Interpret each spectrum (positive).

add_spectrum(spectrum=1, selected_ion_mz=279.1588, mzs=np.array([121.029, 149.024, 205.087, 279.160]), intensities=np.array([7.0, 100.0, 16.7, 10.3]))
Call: [M+H]+ of C16H22O4; a weak lead is Dibutyl phthalate, CCCCOC(=O)c1ccccc1C(=O)OCCCC or something close to it. Class: Benzene and substituted derivatives. Confidence 0.52. RT 175 s.
Annotated peaks: m/z 279.160 precursor; m/z 205.087 C12H13O3+ loss of C4H10O; m/z 149.024 C8H5O3+ loss of C8H18O; m/z 121.029 C7H5O2+ loss of C9H18O2
Possible structures for C16H22O4 [M+H]+ (probability): Dibutyl phthalate, CCCCOC(=O)c1ccccc1C(=O)OCCCC (0.36); Octyl hydrogen phthalate, CCCCCCCCOC(=O)c1ccccc1C(=O)O (0.08); Butyl isobutyl phthalate, CCCCOC(=O)c1ccccc1C(=O)OCC(C)C (0.06); Diisobutyl phthalate, CC(C)COC(=O)c1ccccc1C(=O)OCC(C)C (0.05); something else (0.45)

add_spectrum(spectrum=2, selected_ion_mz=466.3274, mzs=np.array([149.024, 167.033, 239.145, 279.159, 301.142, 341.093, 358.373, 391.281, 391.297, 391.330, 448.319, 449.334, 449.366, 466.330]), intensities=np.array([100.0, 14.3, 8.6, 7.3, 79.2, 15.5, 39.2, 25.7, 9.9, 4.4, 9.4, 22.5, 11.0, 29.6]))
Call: Composition C23H49NO6P+; not identified further. This scan alone may not settle the call. RT 176 s.

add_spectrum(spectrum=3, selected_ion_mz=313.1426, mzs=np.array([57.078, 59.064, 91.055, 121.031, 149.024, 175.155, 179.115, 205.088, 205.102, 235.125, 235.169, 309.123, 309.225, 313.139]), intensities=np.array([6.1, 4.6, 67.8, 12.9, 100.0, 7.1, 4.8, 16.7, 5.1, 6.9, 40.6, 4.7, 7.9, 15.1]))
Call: Likely Benzyl butyl phthalate, CCCCOC(=O)c1ccccc1C(=O)OCc1ccccc1 or a close isomer (C19H20O4, [M+H]+). This scan alone may not settle the call. Confidence 0.73. RT 178 s.
Annotated peaks: m/z 205.102 C16H13+ loss of C3H8O4; m/z 205.088 C12H13O3+ loss of C7H8O; m/z 149.024 C8H5O3+ loss of C11H16O; m/z 91.055 C7H7+
Possible structures for C19H20O4 [M+H]+ (probability): Benzyl butyl phthalate, CCCCOC(=O)c1ccccc1C(=O)OCc1ccccc1 (0.73); something else (0.27)

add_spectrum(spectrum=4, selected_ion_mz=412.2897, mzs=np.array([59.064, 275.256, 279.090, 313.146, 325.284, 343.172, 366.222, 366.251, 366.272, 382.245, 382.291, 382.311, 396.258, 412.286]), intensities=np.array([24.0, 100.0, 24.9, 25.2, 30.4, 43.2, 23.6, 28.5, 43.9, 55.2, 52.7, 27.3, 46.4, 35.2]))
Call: Neutral losses: C2H6O to 366.251. No formula scored well. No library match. RT 178 s.

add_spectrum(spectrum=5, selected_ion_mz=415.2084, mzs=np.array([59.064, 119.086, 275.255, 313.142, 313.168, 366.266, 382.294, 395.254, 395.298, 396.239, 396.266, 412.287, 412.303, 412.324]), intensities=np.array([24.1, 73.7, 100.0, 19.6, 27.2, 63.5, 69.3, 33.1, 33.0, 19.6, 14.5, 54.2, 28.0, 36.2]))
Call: Best ion formula, uncertain: C22H32NaO6+. Some main peaks are unassigned, so the spectrum may be mixed. RT 179 s.

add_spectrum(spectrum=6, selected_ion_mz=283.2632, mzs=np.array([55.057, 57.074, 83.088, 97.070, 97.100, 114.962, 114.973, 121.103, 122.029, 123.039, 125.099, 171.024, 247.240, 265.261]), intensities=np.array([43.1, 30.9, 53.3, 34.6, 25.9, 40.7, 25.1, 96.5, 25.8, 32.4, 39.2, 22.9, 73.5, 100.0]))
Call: Composition C18H35O2+; not identified further. Some main peaks are unassigned, so the spectrum may be mixed. RT 180 s.

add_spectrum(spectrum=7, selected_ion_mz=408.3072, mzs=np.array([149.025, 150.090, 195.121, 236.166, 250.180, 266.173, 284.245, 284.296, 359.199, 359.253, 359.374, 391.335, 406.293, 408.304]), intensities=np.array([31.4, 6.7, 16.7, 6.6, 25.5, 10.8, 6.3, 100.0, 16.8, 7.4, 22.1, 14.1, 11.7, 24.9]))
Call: Best ion formula, uncertain: C24H42NO4+. This scan alone may not settle the call. Confidence 0.78. RT 180 s.
Annotated peaks: m/z 284.296 C18H38NO+ loss of C6H4O3; m/z 250.180 C15H24NO2+ loss of C9H18O2; m/z 236.166 C14H22NO2+ loss of C10H20O2; m/z 149.025 C8H5O3+
Possible structures for C24H38O4 [M+NH4]+ (probability): Dioctyl Phthalate, CCCCCCCCOC(=O)c1ccccc1C(=O)OCCCCCCCC (0.11); Diisooctyl phthalate, CC(C)CCCCCOC(=O)c1ccccc1C(=O)OCCCCCC(C)C (0.07); something else (0.82)

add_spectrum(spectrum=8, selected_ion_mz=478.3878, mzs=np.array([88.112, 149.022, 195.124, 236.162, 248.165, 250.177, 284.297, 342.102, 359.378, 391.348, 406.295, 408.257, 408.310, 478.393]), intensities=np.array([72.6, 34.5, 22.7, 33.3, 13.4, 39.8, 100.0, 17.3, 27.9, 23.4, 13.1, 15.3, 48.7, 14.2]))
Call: Best ion formula, uncertain: C29H52NO4+. Confidence 0.59. RT 180 s.
Annotated peaks: m/z 478.393 precursor; m/z 408.310 C24H42NO4+ loss of C5H10; m/z 406.295 C24H40NO4+ loss of C5H12; m/z 284.297 C18H38NO+ loss of C11H14O3; m/z 248.165 C15H22NO2+; m/z 88.112 C5H14N+

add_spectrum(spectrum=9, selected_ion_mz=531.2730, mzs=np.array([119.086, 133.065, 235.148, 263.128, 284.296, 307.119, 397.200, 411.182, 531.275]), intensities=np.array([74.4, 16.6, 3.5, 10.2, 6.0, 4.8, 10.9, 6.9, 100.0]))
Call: Best ion formula, uncertain: C33H39O6+. Another ion of the same compound would help confirm this. Confidence 0.75. RT 181 s.
Annotated peaks: m/z 531.275 precursor; m/z 411.182 C24H27O6+ loss of C9H12; m/z 397.200 C24H29O5+ loss of C9H10O; m/z 307.119 C16H19O6+; m/z 263.128 C15H19O4+; m/z 235.148 C18H19+; m/z 133.065 C9H9O+; m/z 119.086 C9H11+

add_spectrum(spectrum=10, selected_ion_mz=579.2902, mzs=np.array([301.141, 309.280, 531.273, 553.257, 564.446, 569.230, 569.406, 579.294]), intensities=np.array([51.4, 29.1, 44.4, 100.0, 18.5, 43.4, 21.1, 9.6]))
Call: Best ion formula, uncertain: C32H44NaO8+. Some main peaks are unassigned, so the spectrum may be mixed. RT 181 s.

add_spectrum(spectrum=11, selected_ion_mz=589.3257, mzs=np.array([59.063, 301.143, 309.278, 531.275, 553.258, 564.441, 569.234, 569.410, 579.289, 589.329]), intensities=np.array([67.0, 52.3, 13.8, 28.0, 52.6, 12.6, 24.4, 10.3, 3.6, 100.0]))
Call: Best ion formula, uncertain: C35H45N2O6+. Another ion of the same compound would help confirm this. RT 181 s.

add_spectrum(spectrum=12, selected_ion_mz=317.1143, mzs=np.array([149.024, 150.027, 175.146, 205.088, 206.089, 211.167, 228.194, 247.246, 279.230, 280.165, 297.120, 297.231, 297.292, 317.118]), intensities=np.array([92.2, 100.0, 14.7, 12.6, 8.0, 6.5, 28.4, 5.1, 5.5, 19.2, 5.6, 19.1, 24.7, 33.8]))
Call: Composition C16H22KO4+; not identified further. This scan alone may not settle the call. Some main peaks are unassigned, so the spectrum may be mixed. RT 183 s.

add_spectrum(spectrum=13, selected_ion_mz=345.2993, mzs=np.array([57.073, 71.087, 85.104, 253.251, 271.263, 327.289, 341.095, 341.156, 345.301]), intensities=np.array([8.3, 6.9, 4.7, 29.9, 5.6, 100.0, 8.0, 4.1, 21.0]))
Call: Probably MG 17:0, C20H40O4, as [M+H]+. This scan alone may not settle the call. Confidence 0.72. RT 185 s.
Annotated peaks: m/z 345.301 precursor; m/z 327.289 C20H39O3+ loss of H2O; m/z 271.263 C17H35O2+ loss of C3H6O2; m/z 253.251 C17H33O+ loss of C3H8O3

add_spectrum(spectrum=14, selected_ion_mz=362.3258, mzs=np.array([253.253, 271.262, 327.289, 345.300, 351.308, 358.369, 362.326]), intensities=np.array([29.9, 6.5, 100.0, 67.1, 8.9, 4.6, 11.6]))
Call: Probably MG 17:0, C20H40O4, as [M+NH4]+. Confidence 0.83. RT 186 s.
Annotated peaks: m/z 362.326 precursor; m/z 345.300 C20H41O4+ loss of NH3; m/z 327.289 C20H39O3+ loss of H2O + NH3; m/z 271.262 C17H35O2+ loss of C3H9NO2; m/z 253.253 C17H33O+ loss of C3H11NO3

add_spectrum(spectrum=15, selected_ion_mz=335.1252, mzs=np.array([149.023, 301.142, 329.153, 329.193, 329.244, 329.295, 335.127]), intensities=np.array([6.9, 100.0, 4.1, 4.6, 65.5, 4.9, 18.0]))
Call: Composition C19H20NaO4+; not identified further. Another ion of the same compound would help confirm this. Some main peaks are unassigned, so the spectrum may be mixed. RT 188 s.

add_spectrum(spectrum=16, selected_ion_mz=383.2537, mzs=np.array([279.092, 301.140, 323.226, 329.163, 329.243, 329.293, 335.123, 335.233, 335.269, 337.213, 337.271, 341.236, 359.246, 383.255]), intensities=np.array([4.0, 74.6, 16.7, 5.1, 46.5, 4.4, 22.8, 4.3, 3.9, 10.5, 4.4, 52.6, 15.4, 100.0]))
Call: Best ion formula, uncertain: C20H40KO4+. Another ion of the same compound would help confirm this. RT 188 s.

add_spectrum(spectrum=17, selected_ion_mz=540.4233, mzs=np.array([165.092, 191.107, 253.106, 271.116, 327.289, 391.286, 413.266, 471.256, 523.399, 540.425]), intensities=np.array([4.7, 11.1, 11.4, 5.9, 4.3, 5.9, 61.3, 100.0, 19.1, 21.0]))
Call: Best ion formula, uncertain: C31H58NO6+. Another ion of the same compound would help confirm this. Some main peaks are unassigned, so the spectrum may be mixed. RT 191 s.

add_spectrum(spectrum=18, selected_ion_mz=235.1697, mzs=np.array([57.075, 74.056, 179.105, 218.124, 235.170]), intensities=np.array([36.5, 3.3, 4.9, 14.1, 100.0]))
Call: Best ion formula, uncertain: C15H23O2+. This scan alone may not settle the call. RT 198 s.

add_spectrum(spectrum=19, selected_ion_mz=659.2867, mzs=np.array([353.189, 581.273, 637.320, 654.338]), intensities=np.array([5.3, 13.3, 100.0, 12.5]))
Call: Best ion formula, uncertain: C33H50NaO8P2+. Some main peaks are unassigned, so the spectrum may be mixed. RT 200 s.

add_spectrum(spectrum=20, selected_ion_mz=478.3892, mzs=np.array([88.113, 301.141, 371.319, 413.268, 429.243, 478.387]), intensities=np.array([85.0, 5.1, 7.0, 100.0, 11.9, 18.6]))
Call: Best ion formula, uncertain: C29H52NO4+. This scan alone may not settle the call. Some main peaks are unassigned, so the spectrum may be mixed. RT 204 s.

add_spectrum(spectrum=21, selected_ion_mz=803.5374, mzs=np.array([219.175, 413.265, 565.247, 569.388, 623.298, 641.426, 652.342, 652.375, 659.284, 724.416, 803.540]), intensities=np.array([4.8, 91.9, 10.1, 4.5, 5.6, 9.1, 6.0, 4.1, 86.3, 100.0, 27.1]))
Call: Best ion formula, uncertain: C48H76NaO8+. This scan alone may not settle the call. Some main peaks are unassigned, so the spectrum may be mixed. RT 205 s.

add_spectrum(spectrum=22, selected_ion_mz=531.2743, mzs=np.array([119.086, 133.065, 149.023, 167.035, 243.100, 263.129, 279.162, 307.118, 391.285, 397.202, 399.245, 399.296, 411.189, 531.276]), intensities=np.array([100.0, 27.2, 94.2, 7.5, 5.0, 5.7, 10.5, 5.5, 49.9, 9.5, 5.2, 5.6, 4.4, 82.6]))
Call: Tentatively Glycerol phenylbutyrate, O=C(CCCc1ccccc1)OCC(COC(=O)CCCc1ccccc1)OC(=O)CCCc1ccccc1 (C33H38O6, [M+H]+). Confidence 0.51. RT 209 s.
Annotated peaks: m/z 531.276 precursor; m/z 397.202 C24H29O5+ loss of C9H10O; m/z 307.118 C16H19O6+; m/z 263.129 C15H19O4+; m/z 167.035 C8H7O4+; m/z 149.023 C8H5O3+; m/z 133.065 C9H9O+; m/z 119.086 C9H11+

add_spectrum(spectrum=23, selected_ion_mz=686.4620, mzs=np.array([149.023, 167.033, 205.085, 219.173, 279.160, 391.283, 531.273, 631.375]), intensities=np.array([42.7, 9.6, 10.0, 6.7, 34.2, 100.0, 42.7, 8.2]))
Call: Best ion formula, uncertain: C40H64NO8+. Another ion of the same compound would help confirm this. Confidence 0.50. RT 210 s.
Annotated peaks: m/z 391.283 C24H39O4+; m/z 279.160 C16H23O4+; m/z 219.173 C15H23O+; m/z 149.023 C8H5O3+

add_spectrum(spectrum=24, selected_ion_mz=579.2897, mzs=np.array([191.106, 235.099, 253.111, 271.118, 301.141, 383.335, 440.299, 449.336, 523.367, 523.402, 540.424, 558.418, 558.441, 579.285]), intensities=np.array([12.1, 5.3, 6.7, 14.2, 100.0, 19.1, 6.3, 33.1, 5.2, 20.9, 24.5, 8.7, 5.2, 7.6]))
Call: Composition C32H44NaO8+; not identified further. This scan alone may not settle the call. Confidence 0.95. RT 213 s.
Annotated peaks: m/z 301.141 C16H22NaO4+; m/z 271.118 C13H19O6+; m/z 235.099 C13H15O4+

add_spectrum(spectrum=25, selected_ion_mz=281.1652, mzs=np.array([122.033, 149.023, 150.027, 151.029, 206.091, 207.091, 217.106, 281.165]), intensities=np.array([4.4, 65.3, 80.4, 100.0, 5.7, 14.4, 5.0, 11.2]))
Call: Best ion formula, uncertain: C16H23O4+. The selected precursor is its M+2 isotope peak. RT 214 s.

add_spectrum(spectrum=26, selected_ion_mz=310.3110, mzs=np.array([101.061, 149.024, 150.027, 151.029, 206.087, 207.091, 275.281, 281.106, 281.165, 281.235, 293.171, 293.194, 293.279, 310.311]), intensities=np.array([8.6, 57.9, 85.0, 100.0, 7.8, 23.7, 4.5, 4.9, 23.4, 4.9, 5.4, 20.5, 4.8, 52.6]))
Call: Best ion formula, uncertain: C20H40NO+. The call may need more than this one scan. Some main peaks are unassigned, so the spectrum may be mixed. RT 215 s.

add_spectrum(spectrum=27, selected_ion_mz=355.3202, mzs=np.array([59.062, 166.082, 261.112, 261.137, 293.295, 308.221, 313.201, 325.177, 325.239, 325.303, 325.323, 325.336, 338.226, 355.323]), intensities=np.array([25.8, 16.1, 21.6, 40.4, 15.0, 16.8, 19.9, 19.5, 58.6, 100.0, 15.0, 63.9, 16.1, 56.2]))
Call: By mass alone: 59.062 C2H7N2+. No formula scored well. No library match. RT 217 s.

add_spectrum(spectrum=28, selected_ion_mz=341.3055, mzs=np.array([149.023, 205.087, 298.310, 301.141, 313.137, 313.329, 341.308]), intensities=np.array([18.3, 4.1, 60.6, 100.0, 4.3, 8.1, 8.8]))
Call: Best ion formula, uncertain: C21H41O3+. Another ion of the same compound would help confirm this. Some main peaks are unassigned, so the spectrum may be mixed. RT 219 s.

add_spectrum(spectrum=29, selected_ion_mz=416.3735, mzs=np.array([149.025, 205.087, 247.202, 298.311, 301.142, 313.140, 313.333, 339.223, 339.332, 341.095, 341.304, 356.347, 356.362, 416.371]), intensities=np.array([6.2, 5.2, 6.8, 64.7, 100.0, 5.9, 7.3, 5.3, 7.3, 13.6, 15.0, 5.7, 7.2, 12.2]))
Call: Best ion formula, uncertain: C24H50NO4+. The call may need more than this one scan. Some main peaks are unassigned, so the spectrum may be mixed. RT 219 s.

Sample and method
Organism or sample type: Mus musculus
Sample: time: 1 year old; material: retinal tissue; sex: male; method: QTOF positive mode
Dataset: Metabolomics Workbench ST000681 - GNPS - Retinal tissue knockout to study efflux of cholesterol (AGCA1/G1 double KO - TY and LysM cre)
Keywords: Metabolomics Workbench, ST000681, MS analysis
